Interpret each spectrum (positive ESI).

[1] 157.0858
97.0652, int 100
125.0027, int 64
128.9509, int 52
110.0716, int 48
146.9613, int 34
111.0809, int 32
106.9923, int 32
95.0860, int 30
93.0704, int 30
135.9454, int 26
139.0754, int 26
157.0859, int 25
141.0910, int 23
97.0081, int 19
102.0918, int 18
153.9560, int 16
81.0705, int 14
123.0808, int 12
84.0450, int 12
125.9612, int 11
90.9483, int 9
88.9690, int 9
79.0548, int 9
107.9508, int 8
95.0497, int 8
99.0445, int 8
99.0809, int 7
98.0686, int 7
Likely formula C8H12O3 ([M+H]+, ion C8H13O3+). Retention 1.3 min.

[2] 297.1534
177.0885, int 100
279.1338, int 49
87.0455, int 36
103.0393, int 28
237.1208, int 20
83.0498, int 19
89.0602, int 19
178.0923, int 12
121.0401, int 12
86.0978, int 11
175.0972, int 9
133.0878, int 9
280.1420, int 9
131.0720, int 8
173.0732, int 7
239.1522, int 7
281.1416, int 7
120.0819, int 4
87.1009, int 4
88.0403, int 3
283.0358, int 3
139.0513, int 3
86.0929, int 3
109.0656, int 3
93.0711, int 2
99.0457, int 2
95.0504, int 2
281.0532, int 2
Fragments with one fitting formula: 103.0393 C4H7O3+, 89.0602 C4H9O2+, 83.0498 C5H7O+. Commonly read as 89.0602 (polyethylene glycol unit), though other structures fit. No confident formula. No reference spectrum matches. Retention 1.3 min.

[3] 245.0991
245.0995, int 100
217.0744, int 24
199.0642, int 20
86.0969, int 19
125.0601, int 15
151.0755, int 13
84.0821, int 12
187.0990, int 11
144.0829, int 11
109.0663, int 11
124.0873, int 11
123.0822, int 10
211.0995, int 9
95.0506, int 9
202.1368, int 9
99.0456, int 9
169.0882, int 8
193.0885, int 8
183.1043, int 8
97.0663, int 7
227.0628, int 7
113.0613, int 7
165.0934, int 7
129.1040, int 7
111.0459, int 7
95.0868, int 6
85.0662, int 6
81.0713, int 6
No confident formula. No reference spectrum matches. Retention 1.2 min.

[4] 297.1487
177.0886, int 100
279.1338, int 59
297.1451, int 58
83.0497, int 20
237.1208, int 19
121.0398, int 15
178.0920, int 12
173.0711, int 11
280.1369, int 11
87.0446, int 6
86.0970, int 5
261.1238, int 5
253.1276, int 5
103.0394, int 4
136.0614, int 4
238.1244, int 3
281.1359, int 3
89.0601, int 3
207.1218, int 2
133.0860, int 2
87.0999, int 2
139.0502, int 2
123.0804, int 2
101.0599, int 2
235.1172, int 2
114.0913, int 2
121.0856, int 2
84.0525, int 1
Fragments with one fitting formula: 87.0446 C4H7O2+, 86.0970 C5H12N+, 83.0497 C5H7O+. No confident formula. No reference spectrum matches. Retention 1.2 min.

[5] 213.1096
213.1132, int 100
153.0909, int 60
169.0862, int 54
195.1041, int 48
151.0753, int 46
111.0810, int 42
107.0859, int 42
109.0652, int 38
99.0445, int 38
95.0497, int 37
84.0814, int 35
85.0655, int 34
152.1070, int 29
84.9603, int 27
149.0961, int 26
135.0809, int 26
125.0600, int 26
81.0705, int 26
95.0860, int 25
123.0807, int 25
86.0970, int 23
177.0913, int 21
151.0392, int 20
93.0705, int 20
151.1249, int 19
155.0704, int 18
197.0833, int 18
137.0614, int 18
Fragments with one fitting formula: 155.0704 C8H11O3+, 85.0655 C5H9O+. No confident formula. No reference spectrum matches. Retention 1.2 min.

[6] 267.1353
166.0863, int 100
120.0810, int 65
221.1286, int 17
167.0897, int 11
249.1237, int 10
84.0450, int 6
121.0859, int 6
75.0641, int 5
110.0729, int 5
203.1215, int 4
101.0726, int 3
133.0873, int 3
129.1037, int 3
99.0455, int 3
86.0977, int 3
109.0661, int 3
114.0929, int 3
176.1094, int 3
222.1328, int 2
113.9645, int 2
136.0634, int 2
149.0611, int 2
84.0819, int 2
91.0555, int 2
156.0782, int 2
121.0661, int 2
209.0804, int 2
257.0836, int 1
Fragments with one fitting formula: 120.0810 C8H10N+, 84.0450 C4H6NO+. Commonly read as 120.0810 (phenylalanine immonium), though other structures fit. No confident formula. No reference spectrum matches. Retention 1.1 min.

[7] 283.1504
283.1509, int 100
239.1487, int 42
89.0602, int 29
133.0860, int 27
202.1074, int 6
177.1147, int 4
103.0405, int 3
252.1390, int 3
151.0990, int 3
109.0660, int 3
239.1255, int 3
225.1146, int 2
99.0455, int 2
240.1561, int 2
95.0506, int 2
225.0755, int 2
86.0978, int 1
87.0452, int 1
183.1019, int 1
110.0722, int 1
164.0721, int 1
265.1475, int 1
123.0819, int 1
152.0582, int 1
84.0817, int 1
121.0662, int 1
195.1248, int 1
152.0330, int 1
Fragments with one fitting formula: 133.0860 C6H13O3+, 89.0602 C4H9O2+. Commonly read as 133.0860 (polyethylene glycol unit), 89.0602 (polyethylene glycol unit), though other structures fit. Formula candidates: C10H23N2O7+ (52% of fragment height). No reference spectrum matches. Retention 1.3 min.

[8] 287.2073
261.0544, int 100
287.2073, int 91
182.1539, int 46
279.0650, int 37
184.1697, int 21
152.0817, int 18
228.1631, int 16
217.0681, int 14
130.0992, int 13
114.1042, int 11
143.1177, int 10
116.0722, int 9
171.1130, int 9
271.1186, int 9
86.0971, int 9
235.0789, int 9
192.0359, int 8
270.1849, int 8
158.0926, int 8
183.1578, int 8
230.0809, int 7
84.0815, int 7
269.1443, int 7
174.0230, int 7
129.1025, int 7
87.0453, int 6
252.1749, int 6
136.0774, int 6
Fragments with one fitting formula: 171.1130 C8H15N2O2+, 129.1025 C6H13N2O+, 86.0971 C5H12N+, 84.0815 C5H10N+. No confident formula. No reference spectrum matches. Retention 1.1 min.

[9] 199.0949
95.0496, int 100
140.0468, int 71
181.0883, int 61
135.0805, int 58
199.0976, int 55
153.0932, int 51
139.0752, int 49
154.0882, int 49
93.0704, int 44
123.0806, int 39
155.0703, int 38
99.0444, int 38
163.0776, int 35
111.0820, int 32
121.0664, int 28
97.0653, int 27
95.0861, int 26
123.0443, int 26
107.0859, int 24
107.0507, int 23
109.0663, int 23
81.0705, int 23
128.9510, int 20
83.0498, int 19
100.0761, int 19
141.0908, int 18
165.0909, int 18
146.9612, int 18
Fragments with one fitting formula: 155.0703 C8H11O3+, 135.0805 C9H11O+, 123.0806 C8H11O+, 123.0443 C7H7O2+, 107.0859 C8H11+, 99.0444 C5H7O2+. No confident formula. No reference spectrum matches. Retention 1.2 min.

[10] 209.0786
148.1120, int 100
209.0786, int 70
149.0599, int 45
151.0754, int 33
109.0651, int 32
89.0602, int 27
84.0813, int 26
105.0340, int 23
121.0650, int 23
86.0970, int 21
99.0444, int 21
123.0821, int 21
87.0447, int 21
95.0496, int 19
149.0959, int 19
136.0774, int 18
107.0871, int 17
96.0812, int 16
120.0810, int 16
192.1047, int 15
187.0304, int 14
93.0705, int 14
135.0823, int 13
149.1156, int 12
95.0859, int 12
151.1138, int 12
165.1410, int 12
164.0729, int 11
Fragments with one fitting formula: 109.0651 C7H9O+, 99.0444 C5H7O2+, 95.0859 C7H11+, 95.0496 C6H7O+, 93.0705 C7H9+, 89.0602 C4H9O2+, 87.0447 C4H7O2+. Commonly read as 89.0602 (polyethylene glycol unit), though other structures fit. No confident formula. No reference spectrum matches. Retention 1.2 min.

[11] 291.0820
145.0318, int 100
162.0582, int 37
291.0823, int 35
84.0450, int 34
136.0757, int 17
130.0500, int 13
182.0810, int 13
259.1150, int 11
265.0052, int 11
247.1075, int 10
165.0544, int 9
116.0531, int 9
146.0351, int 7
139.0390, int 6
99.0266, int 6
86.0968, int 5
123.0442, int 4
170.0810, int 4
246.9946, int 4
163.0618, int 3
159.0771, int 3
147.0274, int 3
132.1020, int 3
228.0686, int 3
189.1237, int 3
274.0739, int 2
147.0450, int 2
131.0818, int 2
Fragments with one fitting formula: 139.0390 C7H7O3+, 130.0500 C5H8NO3+, 84.0450 C4H6NO+. Commonly read as 84.0450 (glutamate or glutamine fragment), though other structures fit. No confident formula. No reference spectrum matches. Retention 1.1 min.

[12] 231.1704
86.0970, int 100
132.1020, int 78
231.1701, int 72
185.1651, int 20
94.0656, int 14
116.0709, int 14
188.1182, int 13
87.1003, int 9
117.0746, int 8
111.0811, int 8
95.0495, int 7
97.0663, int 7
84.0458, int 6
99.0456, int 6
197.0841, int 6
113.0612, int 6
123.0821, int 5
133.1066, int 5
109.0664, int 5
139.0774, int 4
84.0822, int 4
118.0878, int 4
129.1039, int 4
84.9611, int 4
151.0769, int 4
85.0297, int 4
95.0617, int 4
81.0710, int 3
Likely formula C11H22N2O3 ([M+H]+, ion C11H23N2O3+). Retention 1.2 min.
Annotated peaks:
- 231.1701: C11H23N2O3+ precursor
- 185.1651: C10H21N2O+ (CH2O2 lost)
- 132.1020: C6H14NO2+ (C5H9NO lost)
- 116.0709: C5H10NO2+ (C6H13NO lost)
- 111.0811: C7H11O+ (C4H12N2O2 lost)
- 95.0495: C6H7O+ (C5H16N2O2 lost)
- 94.0656: C6H8N+ (C5H15NO3 lost)
- 86.0970: C5H12N+ (C6H11NO3 lost)
Candidates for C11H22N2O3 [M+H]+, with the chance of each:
- 25% Valylleucine, CC(C)CC(NC(=O)C(N)C(C)C)C(=O)O
- 11% ValylIsoleucine, CCC(C)C(NC(=O)C(N)C(C)C)C(=O)O
- 4% Leucylvaline, CC(C)CC(N)C(=O)NC(C(=O)O)C(C)C
- 60% none of these

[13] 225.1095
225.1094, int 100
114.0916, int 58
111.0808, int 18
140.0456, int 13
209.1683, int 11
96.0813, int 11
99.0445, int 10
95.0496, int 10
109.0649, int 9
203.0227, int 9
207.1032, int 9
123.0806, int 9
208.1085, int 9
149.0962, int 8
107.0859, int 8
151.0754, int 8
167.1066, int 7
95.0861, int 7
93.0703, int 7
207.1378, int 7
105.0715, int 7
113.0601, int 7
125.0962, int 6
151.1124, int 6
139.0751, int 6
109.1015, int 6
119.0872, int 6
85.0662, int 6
Tentative composition C10H18NaO4+. Retention 1.2 min.

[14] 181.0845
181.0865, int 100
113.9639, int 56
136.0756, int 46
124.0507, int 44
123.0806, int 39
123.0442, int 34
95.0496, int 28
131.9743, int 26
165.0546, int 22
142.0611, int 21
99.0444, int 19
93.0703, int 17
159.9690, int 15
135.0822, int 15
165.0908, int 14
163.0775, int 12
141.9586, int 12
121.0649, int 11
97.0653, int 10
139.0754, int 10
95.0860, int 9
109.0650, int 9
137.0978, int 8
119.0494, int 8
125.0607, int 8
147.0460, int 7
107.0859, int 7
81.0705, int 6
Likely formula C10H12O3 ([M+H]+, ion C10H13O3+). Retention 1.2 min.

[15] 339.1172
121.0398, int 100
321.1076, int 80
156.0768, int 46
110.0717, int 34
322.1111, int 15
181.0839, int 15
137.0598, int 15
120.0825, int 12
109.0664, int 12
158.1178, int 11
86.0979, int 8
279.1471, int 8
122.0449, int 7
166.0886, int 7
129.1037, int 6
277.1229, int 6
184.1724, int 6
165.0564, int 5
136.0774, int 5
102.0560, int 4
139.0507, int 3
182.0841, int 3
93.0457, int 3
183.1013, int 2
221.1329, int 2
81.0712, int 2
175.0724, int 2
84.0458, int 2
Precursor loses H2O to 321.1076. Fragments with one fitting formula: 158.1178 C8H16NO2+, 156.0768 C6H10N3O2+. Formula candidates: C9H20N6O6P+ (57% of fragment height). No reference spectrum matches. Retention 1.2 min.

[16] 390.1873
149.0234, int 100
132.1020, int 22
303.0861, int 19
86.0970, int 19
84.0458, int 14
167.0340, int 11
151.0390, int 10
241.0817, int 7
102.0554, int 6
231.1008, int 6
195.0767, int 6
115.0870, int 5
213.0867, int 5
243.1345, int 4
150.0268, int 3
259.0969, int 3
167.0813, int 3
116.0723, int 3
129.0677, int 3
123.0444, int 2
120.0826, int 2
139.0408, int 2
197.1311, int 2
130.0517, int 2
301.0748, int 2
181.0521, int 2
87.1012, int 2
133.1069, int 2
Tentatively Glu-Glu-Ile, CCC(C)C(NC(=O)C(CCC(=O)O)NC(=O)C(N)CCC(=O)O)C(=O)O or a related isomer (C16H27N3O8, [M+H]+). Retention 1.3 min.
Annotated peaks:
- 243.1345: C11H19N2O4+ (C5H9NO4 lost)
- 241.0817: C10H13N2O5+ (C6H15NO3 lost)
- 231.1008: C14H15O3+ (C2H13N3O5 lost)
- 213.0867: C9H13N2O4+ (C7H15NO4 lost)
- 195.0767: C9H11N2O3+ (C7H17NO5 lost)
- 167.0340: C8H7O4+
- 151.0390: C8H7O3+
- 149.0234: C8H5O3+
- 132.1020: C6H14NO2+
- 115.0870: C5H11N2O+
- 102.0554: C4H8NO2+
- 86.0970: C5H12N+
Candidates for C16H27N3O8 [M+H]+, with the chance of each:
- 30% Glu-Glu-Leu, CC(C)CC(NC(=O)C(CCC(=O)O)NC(=O)C(N)CCC(=O)O)C(=O)O
- 13% Glu-Glu-Ile, CCC(C)C(NC(=O)C(CCC(=O)O)NC(=O)C(N)CCC(=O)O)C(=O)O
- 57% none of these

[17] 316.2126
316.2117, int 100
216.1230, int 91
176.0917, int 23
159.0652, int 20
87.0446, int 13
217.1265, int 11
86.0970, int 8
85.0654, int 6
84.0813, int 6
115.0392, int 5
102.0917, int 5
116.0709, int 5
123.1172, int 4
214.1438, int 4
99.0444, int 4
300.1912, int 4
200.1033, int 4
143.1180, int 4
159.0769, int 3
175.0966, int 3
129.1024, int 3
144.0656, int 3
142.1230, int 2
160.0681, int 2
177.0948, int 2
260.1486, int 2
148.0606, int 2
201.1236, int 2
[M+H]+ of C16H29NO5; best candidate, uncertain: COC(=O)CCC(=O)OCCN1C(C)(C)CC(O)CC1(C)C. Retention 1.4 min.
Annotated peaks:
- 316.2117: C16H30NO5+ precursor
- 216.1230: C10H18NO4+ (C6H12O lost)
- 214.1438: C11H20NO3+ (C5H10O2 lost)
- 176.0917: C7H14NO4+ (C9H16O lost)
- 159.0652: C7H11O4+ (C9H19NO lost)
- 123.1172: C9H15+ (C7H15NO5 lost)
- 116.0709: C5H10NO2+
- 115.0392: C5H7O3+
- 102.0917: C5H12NO+
- 99.0444: C5H7O2+
- 87.0446: C4H7O2+
- 86.0970: C5H12N+
- 85.0654: C5H9O+
- 84.0813: C5H10N+
Candidates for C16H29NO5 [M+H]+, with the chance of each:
- 62% COC(=O)CCC(=O)OCCN1C(C)(C)CC(O)CC1(C)C
- 6% C=C(CC(=O)OC)OOCCN1C(C)(C)CC(O)CC1(C)C
- 3% COC(=O)CCC(=O)OCCN1C(C)(C)CCC(O)C1(C)C
- 29% none of these

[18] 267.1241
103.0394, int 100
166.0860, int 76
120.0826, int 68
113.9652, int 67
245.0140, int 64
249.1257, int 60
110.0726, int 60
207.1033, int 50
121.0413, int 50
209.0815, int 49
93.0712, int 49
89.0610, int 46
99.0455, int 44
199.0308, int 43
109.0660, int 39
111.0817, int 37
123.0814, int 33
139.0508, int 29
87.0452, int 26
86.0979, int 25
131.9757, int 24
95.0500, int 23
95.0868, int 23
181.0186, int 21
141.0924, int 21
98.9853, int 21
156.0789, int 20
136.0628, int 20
Precursor loses C2H4O2 to 207.1033. Fragments with one fitting formula: 103.0394 C4H7O3+, 95.0500 C6H7O+. No confident formula. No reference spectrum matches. Retention 1.2 min.

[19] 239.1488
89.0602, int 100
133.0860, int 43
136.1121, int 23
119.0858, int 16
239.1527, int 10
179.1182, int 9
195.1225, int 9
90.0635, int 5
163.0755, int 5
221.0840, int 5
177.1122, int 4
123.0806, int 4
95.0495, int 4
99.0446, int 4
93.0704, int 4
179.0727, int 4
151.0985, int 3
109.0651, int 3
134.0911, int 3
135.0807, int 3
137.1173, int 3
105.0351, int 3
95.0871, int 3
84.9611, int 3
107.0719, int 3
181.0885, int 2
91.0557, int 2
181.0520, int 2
Tentatively pentaethylene glycol, OCCOCCOCCOCCOCCO or a related isomer (C10H22O6, [M+H]+). Retention 1.2 min.
Annotated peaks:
- 195.1225: C8H19O5+ (C2H4O lost)
- 177.1122: C8H17O4+ (C2H6O2 lost)
- 133.0860: C6H13O3+ (C4H10O3 lost)
- 123.0806: C8H11O+ (C2H12O5 lost)
- 119.0858: C9H11+ (CH12O6 lost)
- 99.0446: C5H7O2+ (C5H16O4 lost)
- 95.0495: C6H7O+ (C4H16O5 lost)
- 93.0704: C7H9+ (C3H14O6 lost)
- 89.0602: C4H9O2+ (C6H14O4 lost)
Candidates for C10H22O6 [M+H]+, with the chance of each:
- 43% pentaethylene glycol, OCCOCCOCCOCCOCCO
- 57% none of these

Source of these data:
Source: Homo sapiens
Acquired on: Q Exactive
Preparation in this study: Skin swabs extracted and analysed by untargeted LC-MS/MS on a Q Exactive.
Sample metadata: material: skin swab
Study: MS Person Group 2
